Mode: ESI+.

{"SpectrumId": 1, "ChargeState": "1+", "PrecursorMz": 644.4922, "ms2": [[89.0589, 100, "C4H9O2+"], [133.0850, 84, "C6H13O3+"], [177.1110, 25, "C8H17O4+"], [85.1004, 18, "C6H13+"], [71.0849, 16, "C5H11+"], [117.0901, 9, "C6H13O2+"], [87.0433, 9, "C4H7O2+"], [107.0694, 7, "C4H11O3+"], [57.0693, 7, "C4H9+"], [73.0641, 5, "C4H9O+"], [130.0855, 4], [97.1001, 4], [131.0692, 4], [111.1152, 4], [99.1161, 3], [169.1947, 3], [83.0850, 2], [257.2473, 2], [221.1370, 2], [175.0959, 2], [113.1315, 2]]}
ID: Tentatively CCCCCCCCCCCCOCCOCCOCCOCCOCCOCCOCCOCCOCCOCCO or a related isomer (C32H66O11, [M+NH4]+). Likely class: Organooxygen compounds. Confidence 0.53. It comes off at 671 s.
Structure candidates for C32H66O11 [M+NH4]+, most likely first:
CCCCCCCCCCCCOCCOCCOCCOCCOCCOCCOCCOCCOCCOCCO: 0.53
something else: 0.47

{"SpectrumId": 2, "ChargeState": "1+", "PrecursorMz": 719.5139, "ms2": [[327.0763, 100, "C18H16O4P+"], [453.2165, 92, "C27H34O4P+"], [371.1607, 81], [593.3718, 51, "C37H54O4P+"], [467.2318, 48, "C28H36O4P+"], [579.3561, 30, "C36H52O4P+"], [719.5123, 18, "C46H72O4P+ precursor"], [454.2195, 18], [85.1005, 16, "C6H13+"], [372.1643, 16], [71.0849, 16, "C5H11+"], [594.3752, 14], [328.0794, 11], [104.1063, 10], [468.2357, 9], [580.3586, 7], [57.0694, 5, "C4H9+"], [132.1013, 4], [251.0441, 4], [389.1666, 2]]}
ID: Ion C46H72O4P+, likely [M+H]+ of C46H71O4P; structure open. Confidence 0.71. It comes off at 674 s.

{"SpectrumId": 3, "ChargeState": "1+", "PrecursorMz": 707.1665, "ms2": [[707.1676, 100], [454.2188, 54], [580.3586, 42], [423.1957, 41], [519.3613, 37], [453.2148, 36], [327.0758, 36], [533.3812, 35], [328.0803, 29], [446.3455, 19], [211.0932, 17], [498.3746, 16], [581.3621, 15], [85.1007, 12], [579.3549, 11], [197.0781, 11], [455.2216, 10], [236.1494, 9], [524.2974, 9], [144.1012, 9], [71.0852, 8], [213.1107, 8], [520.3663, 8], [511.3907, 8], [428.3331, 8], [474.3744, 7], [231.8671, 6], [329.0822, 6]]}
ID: By mass alone: 144.1012 C7H14NO2+, 85.1007 C6H13+, 71.0852 C5H11+. It comes off at 677 s.

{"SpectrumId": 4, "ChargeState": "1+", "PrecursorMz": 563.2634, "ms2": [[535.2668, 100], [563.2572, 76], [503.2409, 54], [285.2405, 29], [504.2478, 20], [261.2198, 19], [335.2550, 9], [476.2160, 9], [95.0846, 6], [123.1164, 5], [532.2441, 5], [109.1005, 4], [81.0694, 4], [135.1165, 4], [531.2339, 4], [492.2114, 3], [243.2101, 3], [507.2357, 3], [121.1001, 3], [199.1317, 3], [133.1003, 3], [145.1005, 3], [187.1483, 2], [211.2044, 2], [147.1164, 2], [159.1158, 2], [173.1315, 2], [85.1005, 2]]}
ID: Tentative formulas, best first: C33H39O8+ (score 0.12, explains 91%); C28H44NaO8S+ (score 0.10, explains 94%). Mass differences fit CO to 535.2668, C2H4O2 to 503.2409. By mass alone: 123.1164 C9H15+, 95.0846 C7H11+. It comes off at 678 s.

{"SpectrumId": 5, "ChargeState": "1+", "PrecursorMz": 677.4579, "ms2": [[677.4539, 100, "C37H66NaO9+ precursor"], [489.3519, 39, "C28H50NaO5+"], [505.3456, 38, "C28H50NaO6+"], [421.2168, 36, "C21H34NaO7+"], [211.0932, 18, "C9H16NaO4+"], [195.0975, 11, "C9H16NaO3+"], [467.3716, 9], [227.1271, 8, "C12H19O4+"], [385.2914, 6, "C22H41O5+"], [451.3018, 6, "C26H43O6+"], [483.3640, 5, "C28H51O6+"], [422.6506, 3], [381.4640, 3], [180.8274, 3], [86.0749, 3], [217.8118, 3], [79.9677, 3], [203.2158, 3], [86.1186, 3], [341.1086, 2], [362.4475, 2], [114.9380, 2], [428.0287, 2], [179.0603, 2], [492.0970, 2], [474.7736, 2], [175.1455, 2], [75.9015, 2]]}
ID: Best ion formula, uncertain: C37H66NaO9+. It comes off at 681 s.

{"SpectrumId": 6, "ChargeState": "1+", "PrecursorMz": 760.5698, "ms2": [[760.5671, 100, "C45H78NO8+ precursor"], [104.1061, 11, "C5H14NO+"], [458.3435, 5, "C25H48NO6+"], [192.1221, 5, "C8H18NO4+"], [532.3576, 4], [285.2419, 4], [132.1004, 3, "C6H14NO2+"], [486.3705, 3], [569.4432, 2], [131.0843, 2, "C10H11+"], [504.3242, 2], [160.0957, 2, "C7H14NO3+"], [498.3704, 1], [72.0801, 1, "C4H10N+"], [183.1339, 1], [693.1860, 1], [182.8408, 1], [320.1505, 1], [540.2722, 1], [575.9008, 1], [294.0162, 1], [664.4695, 1], [326.8786, 1], [474.8727, 1], [197.9689, 1], [709.8698, 1], [295.8785, 1], [99.0051, 1]]}
ID: Best ion formula, uncertain: C45H78NO8+. It comes off at 685 s.

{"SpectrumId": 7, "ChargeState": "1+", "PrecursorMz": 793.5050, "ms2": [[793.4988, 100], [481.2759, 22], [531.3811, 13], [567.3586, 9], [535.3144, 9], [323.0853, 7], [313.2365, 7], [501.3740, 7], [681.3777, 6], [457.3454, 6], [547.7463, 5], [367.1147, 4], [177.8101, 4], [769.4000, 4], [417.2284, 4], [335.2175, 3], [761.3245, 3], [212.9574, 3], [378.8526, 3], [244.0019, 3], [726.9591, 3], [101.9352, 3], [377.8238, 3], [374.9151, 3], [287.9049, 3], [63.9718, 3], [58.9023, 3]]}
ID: Best ion formula, uncertain: C42H74NaO12+. This scan alone may not settle the call. It comes off at 687 s.

{"SpectrumId": 8, "ChargeState": "1+", "PrecursorMz": 537.3104, "ms2": [[467.2313, 100, "C28H36O4P+ (C5H10 lost)"], [397.1536, 73, "C23H26O4P+"], [537.3087, 50, "C33H46O4P+ precursor"], [327.0759, 28, "C18H16O4P+"], [71.0848, 5, "C5H11+"]]}
ID: Ion C33H46O4P+, likely [M+H]+ of C33H45O4P; structure open. Likely class: Organic phosphoric acids and derivatives. Confidence 0.77. It comes off at 700 s.
Structure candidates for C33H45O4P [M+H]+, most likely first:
tris[4-(2-methylbutan-2-yl)phenyl] phosphate, CCC(C)(C)c1ccc(OP(=O)(Oc2ccc(C(C)(C)CC)cc2)Oc2ccc(C(C)(C)CC)cc2)cc1: 0.49
tris[2-(2-methylbutan-2-yl)phenyl] phosphate, CCC(C)(C)c1ccccc1OP(=O)(Oc1ccccc1C(C)(C)CC)Oc1ccccc1C(C)(C)CC: 0.03
tris(4-pentan-3-ylphenyl) phosphate, CCC(CC)c1ccc(OP(=O)(Oc2ccc(C(CC)CC)cc2)Oc2ccc(C(CC)CC)cc2)cc1: 0.03
something else: 0.45

{"SpectrumId": 9, "ChargeState": "1+", "PrecursorMz": 661.4622, "ms2": [[661.4619, 100, "C37H66NaO8+ precursor"], [489.3513, 74, "C28H50NaO5+"], [405.2212, 39, "C21H34NaO6+"], [479.2704, 32], [467.3701, 18, "C28H51O5+"], [195.0973, 15, "C9H16NaO3+"], [399.3044, 6, "C21H44NaO5+"], [109.1005, 6, "C8H13+"], [383.2407, 5, "C21H35O6+"], [195.0015, 4], [355.2781, 4], [279.0591, 3], [153.0515, 3], [593.3781, 3], [72.8851, 2], [385.1760, 2], [60.9097, 2], [299.0603, 2], [653.9227, 2], [136.0406, 2], [462.5622, 2], [175.8755, 2], [395.3475, 2], [601.2850, 2], [77.1005, 2], [173.1162, 2], [611.9813, 2], [503.3695, 2]]}
ID: Best ion formula, uncertain: C37H66NaO8+. It comes off at 703 s.

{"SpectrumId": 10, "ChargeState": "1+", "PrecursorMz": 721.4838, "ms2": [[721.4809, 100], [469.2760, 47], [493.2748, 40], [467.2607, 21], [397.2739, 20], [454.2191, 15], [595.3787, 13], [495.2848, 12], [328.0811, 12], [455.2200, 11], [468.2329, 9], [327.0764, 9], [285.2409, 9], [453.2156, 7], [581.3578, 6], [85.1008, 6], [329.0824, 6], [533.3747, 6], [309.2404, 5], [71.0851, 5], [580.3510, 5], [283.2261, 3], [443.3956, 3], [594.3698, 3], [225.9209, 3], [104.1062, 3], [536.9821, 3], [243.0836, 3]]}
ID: By mass alone: 104.1062 C5H14NO+, 85.1008 C6H13+, 71.0851 C5H11+. It comes off at 705 s.

{"SpectrumId": 11, "ChargeState": "1+", "PrecursorMz": 592.4523, "ms2": [[592.4511, 100, "C33H63NNaO6+ precursor"], [334.2332, 63, "C18H33NNaO3+"], [335.2366, 7]]}
ID: Ion C33H63NNaO6+, likely [M+Na]+ of C33H63NO6; structure open. Likely class: Carboxylic acids and derivatives. Confidence 0.90. It comes off at 722 s.
Structure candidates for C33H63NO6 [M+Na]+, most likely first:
CC(C)CCCCCCCCCCC(CC(=O)NCC(=O)O)OC(=O)CC(O)CCCCCCCCCC(C)C (in silico): 0.12
COC(=O)CNC(=O)CC(CCCCCCCCCC(C)C)OC(=O)CC(O)CCCCCCCCCC(C)C (in silico): 0.05
something else: 0.83

{"SpectrumId": 12, "ChargeState": "1+", "PrecursorMz": 689.4941, "ms2": [[689.4905, 100, "C39H70NaO8+ precursor"], [517.3822, 87, "C30H54NaO5+"], [405.2216, 54, "C21H34NaO6+"], [195.0980, 26, "C9H16NaO3+"], [495.3984, 16, "C28H56NaO5+"], [383.2397, 8, "C21H35O6+"], [173.1162, 6, "C9H17O3+"], [109.1001, 6, "C8H13+"], [412.8091, 2], [202.1415, 2], [132.0979, 2]]}
ID: Best ion formula, uncertain: C39H70NaO8+. It comes off at 735 s.

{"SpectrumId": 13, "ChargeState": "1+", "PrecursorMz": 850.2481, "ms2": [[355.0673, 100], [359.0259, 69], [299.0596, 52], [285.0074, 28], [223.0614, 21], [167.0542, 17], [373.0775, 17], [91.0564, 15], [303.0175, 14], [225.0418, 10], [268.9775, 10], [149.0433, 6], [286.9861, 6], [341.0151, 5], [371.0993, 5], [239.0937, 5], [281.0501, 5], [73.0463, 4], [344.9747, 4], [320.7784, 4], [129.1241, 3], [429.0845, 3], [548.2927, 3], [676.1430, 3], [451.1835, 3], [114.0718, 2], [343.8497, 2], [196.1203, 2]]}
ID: Likely siloxane background ion. Confidence 0.95. It comes off at 737 s.

{"SpectrumId": 14, "ChargeState": "1+", "PrecursorMz": 761.4460, "ms2": [[535.4302, 100, "C31H60NaO5+"], [325.2332, 43, "C17H34NaO4+"], [536.4333, 17], [285.2409, 8, "C17H33O3+"], [307.2226, 6, "C17H32NaO3+"], [249.0027, 6, "C6H10NaO7S+"], [230.9924, 6, "C6H8NaO6S+"], [326.2358, 4], [551.2459, 4], [341.0506, 3], [149.0195, 2]]}
ID: Tentatively the lipid SQDG 28:0 (C37H70O12S, [M+Na]+). Confidence 0.69. It comes off at 745 s.

{"SpectrumId": 15, "ChargeState": "1+", "PrecursorMz": 606.4685, "ms2": [[606.4677, 100, "C34H65NNaO6+ precursor"], [348.2488, 62, "C19H35NNaO3+"], [349.2519, 8], [334.2345, 8], [352.2492, 2]]}
ID: Best ion formula, uncertain: C34H65NNaO6+. Confidence 0.66. It comes off at 747 s.

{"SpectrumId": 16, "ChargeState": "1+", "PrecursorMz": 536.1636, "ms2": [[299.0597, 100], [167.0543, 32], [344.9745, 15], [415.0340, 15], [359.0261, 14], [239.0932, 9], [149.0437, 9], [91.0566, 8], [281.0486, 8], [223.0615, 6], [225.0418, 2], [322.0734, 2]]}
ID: Likely siloxane background ion. Confidence 0.95. It comes off at 759 s.

{"SpectrumId": 17, "ChargeState": "1+", "PrecursorMz": 677.4677, "ms2": [[537.3091, 100, "C33H46O4P+"], [467.2314, 54, "C28H36O4P+"], [397.1538, 12, "C23H26O4P+"], [607.3860, 7, "C38H56O4P+ (C5H10 lost)"], [321.1224, 2]]}
ID: Best ion formula, uncertain: C43H66O4P+. Confidence 0.67. It comes off at 775 s.
Structure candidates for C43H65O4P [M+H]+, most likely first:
CCC(C)(C)c1ccc(OP(=O)(Oc2ccc(C(C)(C)CC)cc2C(C)(C)CC)Oc2ccc(C(C)(C)CC)cc2C(C)(C)CC)cc1 (in silico): 0.17
something else: 0.83

{"SpectrumId": 18, "ChargeState": "1+", "PrecursorMz": 722.5250, "ms2": [[537.3098, 100, "C33H46O4P+"], [467.2315, 22, "C28H36O4P+"], [607.3871, 22, "C38H56O4P+"], [398.2748, 8], [397.2715, 7], [209.8999, 3], [330.3943, 3], [107.0384, 3], [125.8747, 3], [562.1389, 3], [88.0470, 3], [611.8225, 3], [526.3793, 3], [152.8060, 3], [202.2279, 3], [150.8315, 3], [395.4044, 3], [361.3693, 3], [56.9352, 2]]}
ID: Best ion formula, uncertain: C45H73NO4P+. This ion alone may not settle the call. Confidence 0.60. It comes off at 778 s.

{"SpectrumId": 19, "ChargeState": "1+", "PrecursorMz": 588.4583, "ms2": [[588.4562, 100, "C34H63NNaO5+ precursor"], [348.2488, 31, "C19H35NNaO3+"], [349.2519, 5], [362.2645, 2, "C20H37NNaO3+"]]}
ID: Ion C34H63NNaO5+, likely [M+Na]+ of C34H63NO5; structure open. Likely class: Carboxylic acids and derivatives. Confidence 0.98. It comes off at 778 s.
Structure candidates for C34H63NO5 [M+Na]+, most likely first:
CC(C)CCCCCCCC=CCCC(=O)OC(CCCCCCCCCCCC(C)C)CC(=O)NCC(=O)O: 0.30
CCCCCC=CCCCCCCCC(=O)OC(CCCCCCCC)CCCCCCCC(=O)NCC(=O)O: 0.14
2-[9-[(Z)-tetradec-9-enoyl]oxyoctadecanoylamino]acetic acid, CCCCC=CCCCCCCCC(=O)OC(CCCCCCCCC)CCCCCCCC(=O)NCC(=O)O: 0.03
something else: 0.53

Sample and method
Source given for the study: environmental samples
Instrument: LTQ Orbitrap Elite
Material: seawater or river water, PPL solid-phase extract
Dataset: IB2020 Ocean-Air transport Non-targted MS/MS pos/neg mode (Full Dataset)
